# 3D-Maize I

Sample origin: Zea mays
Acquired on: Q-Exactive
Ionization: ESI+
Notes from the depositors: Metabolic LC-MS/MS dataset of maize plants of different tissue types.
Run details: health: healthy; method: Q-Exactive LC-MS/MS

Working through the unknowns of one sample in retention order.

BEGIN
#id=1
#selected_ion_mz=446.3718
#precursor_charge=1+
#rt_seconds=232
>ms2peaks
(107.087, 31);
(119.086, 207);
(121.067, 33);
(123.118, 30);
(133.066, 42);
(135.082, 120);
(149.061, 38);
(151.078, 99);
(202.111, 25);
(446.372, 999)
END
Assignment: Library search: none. No formula scored well. Fragments with one fitting formula: 123.118 C9H15+, 119.086 C9H11+, 107.087 C8H11+.

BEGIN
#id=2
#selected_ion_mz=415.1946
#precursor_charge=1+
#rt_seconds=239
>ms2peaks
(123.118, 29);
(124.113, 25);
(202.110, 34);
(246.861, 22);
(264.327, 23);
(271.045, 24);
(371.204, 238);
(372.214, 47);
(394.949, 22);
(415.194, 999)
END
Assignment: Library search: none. No formula scored well. Fragments with one fitting formula: 124.113 C8H14N+, 123.118 C9H15+.

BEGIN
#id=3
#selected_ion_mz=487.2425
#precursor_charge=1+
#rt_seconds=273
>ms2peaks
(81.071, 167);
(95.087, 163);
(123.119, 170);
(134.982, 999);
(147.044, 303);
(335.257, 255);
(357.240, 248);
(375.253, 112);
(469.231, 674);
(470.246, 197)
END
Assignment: Best ion formula, uncertain: C22H41NaO8P+.
Peak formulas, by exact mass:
134.982: CH5NaO4P+
147.044: C9H7O2+
375.253: C21H36NaO4+
